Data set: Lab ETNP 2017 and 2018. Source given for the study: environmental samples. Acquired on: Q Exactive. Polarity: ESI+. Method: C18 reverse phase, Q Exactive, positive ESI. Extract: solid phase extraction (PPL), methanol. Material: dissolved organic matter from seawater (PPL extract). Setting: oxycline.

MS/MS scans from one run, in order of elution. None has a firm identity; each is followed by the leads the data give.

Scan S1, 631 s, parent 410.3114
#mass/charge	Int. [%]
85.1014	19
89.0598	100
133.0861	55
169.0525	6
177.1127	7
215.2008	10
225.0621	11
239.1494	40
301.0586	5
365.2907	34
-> Likely formula C20H40O7 ([M+NH4]+, ion C20H44NO7+).
Peak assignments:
  85.1014 C6H13+
  89.0598 C4H9O2+
  133.0861 C6H13O3+
  177.1127 C8H17O4+
  215.2008 C13H27O2+
  239.1494 C10H23O6+
  365.2907 C19H41O6+ loss of CH3NO
Candidates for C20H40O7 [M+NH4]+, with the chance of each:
  CCCCCCCCCOCCOCCOCCOCCOCCOC=O (in silico), p=0.14
  none of these, p=0.86

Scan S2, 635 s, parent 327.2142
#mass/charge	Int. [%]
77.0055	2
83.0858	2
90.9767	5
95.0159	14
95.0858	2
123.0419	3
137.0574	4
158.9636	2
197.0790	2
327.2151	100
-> The ion is C16H32NaO5+. This ion alone may not settle the call.

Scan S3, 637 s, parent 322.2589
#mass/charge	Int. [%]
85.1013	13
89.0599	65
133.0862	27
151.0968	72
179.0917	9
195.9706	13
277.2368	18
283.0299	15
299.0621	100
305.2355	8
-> Likely formula C16H32O5 ([M+NH4]+, ion C16H36NO5+). Class: Carboxylic acids and derivatives.
Peak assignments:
  85.1013 C6H13+
  89.0599 C4H9O2+
  133.0862 C6H13O3+
  151.0968 C6H15O4+
  179.0917 C7H15O5+
  277.2368 C15H33O4+ loss of CH3NO
Candidates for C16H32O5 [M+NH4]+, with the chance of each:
  CCCCCCCCCOCCOCCOCCOC=O (in silico), p=0.16
  none of these, p=0.84

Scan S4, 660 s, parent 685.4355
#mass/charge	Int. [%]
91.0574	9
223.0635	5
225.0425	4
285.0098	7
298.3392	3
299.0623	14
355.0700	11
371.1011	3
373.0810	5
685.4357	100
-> Reads as siloxane background ion.

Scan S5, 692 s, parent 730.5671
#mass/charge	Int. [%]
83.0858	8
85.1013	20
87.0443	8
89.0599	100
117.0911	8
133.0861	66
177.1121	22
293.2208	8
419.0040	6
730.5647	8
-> [M+NH4]+ of C37H76O12; a weak lead is CCCCCCCCCCCCCCCOCCOCCOCCOCCOCCOCCOCCOCCOCCOCCOCCO or something close to it. Class: Organooxygen compounds.
Peak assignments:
  83.0858 C6H11+
  85.1013 C6H13+
  87.0443 C4H7O2+
  89.0599 C4H9O2+
  117.0911 C6H13O2+
  133.0861 C6H13O3+
  177.1121 C8H17O4+
  730.5647 C37H80NO12+ precursor
Candidates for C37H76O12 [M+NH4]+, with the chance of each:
  CCCCCCCCCCCCCCCOCCOCCOCCOCCOCCOCCOCCOCCOCCOCCOCCO, p=0.41
  none of these, p=0.59

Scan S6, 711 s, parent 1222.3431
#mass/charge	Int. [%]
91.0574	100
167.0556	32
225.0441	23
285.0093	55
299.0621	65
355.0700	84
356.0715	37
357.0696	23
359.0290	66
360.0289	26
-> Reads as siloxane background ion.

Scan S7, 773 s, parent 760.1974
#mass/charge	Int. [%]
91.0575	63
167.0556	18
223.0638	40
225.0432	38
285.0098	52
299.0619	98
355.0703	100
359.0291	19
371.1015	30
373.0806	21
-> Reads as siloxane background ion.
